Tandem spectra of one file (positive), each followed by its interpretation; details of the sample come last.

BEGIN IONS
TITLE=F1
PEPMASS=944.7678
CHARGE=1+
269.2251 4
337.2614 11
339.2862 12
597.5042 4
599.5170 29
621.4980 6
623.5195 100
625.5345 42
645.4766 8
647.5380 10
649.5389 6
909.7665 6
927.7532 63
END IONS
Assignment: C61H102NO6+; most likely C61H98O6 as [M+NH4]+. No structure assigned. Class: Glycerolipids. A better scan would help confirm this. Retention 1596 s.

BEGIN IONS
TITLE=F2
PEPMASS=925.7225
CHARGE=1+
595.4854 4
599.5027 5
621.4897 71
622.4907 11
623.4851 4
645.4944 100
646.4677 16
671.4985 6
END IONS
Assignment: Ion formula probably C59H98NaO6+. A better scan would help confirm this. Retention 1599 s.

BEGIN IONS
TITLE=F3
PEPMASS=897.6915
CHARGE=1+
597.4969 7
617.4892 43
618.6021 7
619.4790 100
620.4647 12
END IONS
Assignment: Ion formula C57H94NaO6+; adduct and structure open. A better scan would help confirm this. Retention 1559 s.

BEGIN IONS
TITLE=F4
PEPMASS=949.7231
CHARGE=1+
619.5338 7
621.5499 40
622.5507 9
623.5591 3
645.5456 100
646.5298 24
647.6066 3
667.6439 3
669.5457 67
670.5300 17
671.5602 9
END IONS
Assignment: Ion formula probably C61H98NaO6+. Retention 1590 s.

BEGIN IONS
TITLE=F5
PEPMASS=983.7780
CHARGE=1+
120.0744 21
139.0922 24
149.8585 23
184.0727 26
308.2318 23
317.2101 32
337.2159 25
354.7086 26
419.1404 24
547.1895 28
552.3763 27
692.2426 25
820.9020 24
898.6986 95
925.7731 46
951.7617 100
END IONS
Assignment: Ion formula probably C63H103N2O6+. Another ion of the same compound would help confirm this. Retention 1565 s.

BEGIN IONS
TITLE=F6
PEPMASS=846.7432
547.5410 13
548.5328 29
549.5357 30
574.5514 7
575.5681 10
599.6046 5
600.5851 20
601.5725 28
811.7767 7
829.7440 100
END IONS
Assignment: Ion formula probably C53H98NO6+. The selected precursor is its M+2 isotope peak. Retention 1603 s.

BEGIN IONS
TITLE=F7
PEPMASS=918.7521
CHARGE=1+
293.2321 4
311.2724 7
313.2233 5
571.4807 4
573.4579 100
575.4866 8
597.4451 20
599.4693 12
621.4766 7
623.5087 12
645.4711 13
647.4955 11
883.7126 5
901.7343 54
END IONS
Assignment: Ion formula C59H100NO6+; adduct and structure open. Retention 1593 s.

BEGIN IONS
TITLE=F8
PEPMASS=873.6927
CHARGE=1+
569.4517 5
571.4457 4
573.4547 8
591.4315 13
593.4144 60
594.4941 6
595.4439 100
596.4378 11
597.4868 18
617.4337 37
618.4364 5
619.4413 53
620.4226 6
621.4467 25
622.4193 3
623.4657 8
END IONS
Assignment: Ion formula probably C55H94NaO6+. A better scan would help confirm this. Retention 1590 s.

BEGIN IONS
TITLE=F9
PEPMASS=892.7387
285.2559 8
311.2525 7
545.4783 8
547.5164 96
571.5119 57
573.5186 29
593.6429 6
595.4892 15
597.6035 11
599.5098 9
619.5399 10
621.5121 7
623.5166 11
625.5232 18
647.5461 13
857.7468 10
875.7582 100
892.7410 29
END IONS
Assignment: Ion formula probably C57H98NO6+. A better scan would help confirm this. Retention 1588 s.

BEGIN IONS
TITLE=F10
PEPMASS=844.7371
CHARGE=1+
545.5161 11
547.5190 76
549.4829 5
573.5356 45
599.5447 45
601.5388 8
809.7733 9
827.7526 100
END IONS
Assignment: Ion formula probably C53H98NO6+. A better scan would help confirm this. Retention 1601 s.

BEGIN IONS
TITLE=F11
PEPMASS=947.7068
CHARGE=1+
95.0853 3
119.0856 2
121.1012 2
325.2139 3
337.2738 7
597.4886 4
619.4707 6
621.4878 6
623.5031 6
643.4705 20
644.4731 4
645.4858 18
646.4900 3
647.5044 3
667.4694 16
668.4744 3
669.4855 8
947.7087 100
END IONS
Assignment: Ion formula probably C61H96NaO6+. Retention 1566 s.

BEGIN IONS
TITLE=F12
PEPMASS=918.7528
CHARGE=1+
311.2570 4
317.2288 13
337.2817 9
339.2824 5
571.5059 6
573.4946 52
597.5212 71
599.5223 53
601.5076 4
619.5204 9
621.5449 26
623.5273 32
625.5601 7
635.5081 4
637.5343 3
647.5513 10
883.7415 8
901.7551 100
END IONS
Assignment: Ion formula probably C59H100NO6+. Class: Glycerolipids. Retention 1583 s.

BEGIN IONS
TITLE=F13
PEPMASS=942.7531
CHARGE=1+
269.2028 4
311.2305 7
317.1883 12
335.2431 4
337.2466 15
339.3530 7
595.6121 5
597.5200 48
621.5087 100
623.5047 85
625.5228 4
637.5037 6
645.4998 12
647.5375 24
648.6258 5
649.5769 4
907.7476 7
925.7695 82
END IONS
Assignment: C61H100NO6+; most likely C61H96O6 as [M+NH4]+. No structure assigned. Class: Glycerolipids. Retention 1573 s.

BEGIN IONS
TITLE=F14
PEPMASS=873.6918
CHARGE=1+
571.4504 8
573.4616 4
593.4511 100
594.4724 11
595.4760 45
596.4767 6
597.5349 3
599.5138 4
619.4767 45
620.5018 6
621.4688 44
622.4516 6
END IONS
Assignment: Ion formula probably C55H94NaO6+. A better scan would help confirm this. Retention 1580 s.

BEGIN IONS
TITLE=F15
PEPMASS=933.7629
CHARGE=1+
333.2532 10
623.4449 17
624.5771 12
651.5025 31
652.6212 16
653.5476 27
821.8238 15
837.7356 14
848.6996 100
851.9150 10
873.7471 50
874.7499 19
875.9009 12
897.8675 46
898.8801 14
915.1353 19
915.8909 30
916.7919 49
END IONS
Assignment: Ion formula probably C59H101N2O6+. Another ion of the same compound would help confirm this. Retention 1571 s.

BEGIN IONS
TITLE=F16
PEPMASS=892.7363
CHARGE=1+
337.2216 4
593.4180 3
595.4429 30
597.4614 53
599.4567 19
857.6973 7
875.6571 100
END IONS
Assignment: Ion formula C57H98NO6+; adduct and structure open. A better scan would help confirm this. Some main peaks are unassigned, so the spectrum may be mixed. Retention 1565 s.

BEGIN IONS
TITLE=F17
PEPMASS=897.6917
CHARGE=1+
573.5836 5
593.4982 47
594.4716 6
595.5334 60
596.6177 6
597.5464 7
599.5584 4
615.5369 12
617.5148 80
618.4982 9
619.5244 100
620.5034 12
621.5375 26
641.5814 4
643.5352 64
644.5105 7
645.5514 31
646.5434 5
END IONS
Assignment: Ion formula C57H94NaO6+; adduct and structure open. A better scan would help confirm this. Retention 1571 s.

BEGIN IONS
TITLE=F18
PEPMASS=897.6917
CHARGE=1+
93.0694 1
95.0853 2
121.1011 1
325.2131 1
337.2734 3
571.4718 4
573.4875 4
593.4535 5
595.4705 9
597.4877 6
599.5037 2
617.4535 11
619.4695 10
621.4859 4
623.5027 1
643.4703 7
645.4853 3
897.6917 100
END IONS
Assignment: Ion formula probably C57H94NaO6+. Retention 1571 s.

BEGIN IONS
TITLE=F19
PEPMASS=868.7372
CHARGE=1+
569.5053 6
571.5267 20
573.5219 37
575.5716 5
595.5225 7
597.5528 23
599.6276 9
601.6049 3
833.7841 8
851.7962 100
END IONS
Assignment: Ion formula probably C55H98NO6+. A better scan would help confirm this. Some main peaks are unassigned, so the spectrum may be mixed. Retention 1587 s.

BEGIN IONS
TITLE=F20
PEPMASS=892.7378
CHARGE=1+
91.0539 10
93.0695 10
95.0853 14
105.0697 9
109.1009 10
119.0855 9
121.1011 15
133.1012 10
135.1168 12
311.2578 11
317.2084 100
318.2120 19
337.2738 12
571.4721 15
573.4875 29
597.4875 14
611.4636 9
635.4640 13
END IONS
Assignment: Ion formula C57H98NO6+; adduct and structure open. Class: Glycerolipids. Retention 1575 s.

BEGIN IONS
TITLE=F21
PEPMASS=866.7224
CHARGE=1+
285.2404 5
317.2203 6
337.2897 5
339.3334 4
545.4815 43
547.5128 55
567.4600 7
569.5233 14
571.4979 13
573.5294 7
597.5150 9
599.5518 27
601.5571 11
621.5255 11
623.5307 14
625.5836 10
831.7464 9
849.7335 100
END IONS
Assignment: Ion formula probably C55H96NO6+. Class: Glycerolipids. Retention 1573 s.

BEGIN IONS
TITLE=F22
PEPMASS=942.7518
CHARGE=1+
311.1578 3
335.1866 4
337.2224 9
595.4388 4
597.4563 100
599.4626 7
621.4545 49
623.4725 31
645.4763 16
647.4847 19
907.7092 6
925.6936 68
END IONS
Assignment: Ion formula probably C61H100NO6+. Retention 1563 s.

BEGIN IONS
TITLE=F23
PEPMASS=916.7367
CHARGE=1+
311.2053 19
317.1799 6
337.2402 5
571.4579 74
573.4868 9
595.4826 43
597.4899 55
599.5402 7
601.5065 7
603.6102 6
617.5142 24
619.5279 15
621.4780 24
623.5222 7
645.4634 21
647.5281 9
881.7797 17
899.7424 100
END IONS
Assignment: Ion formula probably C59H98NO6+. Class: Glycerolipids. Retention 1564 s.

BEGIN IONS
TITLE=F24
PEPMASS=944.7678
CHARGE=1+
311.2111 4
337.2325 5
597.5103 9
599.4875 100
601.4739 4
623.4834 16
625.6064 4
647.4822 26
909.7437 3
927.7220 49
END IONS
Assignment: Ion formula probably C61H102NO6+. Retention 1587 s.

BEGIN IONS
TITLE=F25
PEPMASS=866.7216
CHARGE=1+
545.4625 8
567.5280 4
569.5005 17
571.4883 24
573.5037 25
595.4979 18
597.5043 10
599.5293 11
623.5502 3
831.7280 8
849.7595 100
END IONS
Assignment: Ion formula probably C55H96NO6+. A better scan would help confirm this. Retention 1562 s.

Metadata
Source: Homo sapiens
Acquired on: LTQ Velos ETD
Material: blood plasma
Method: LC-MS/MS lipidomics positive mode
Clinical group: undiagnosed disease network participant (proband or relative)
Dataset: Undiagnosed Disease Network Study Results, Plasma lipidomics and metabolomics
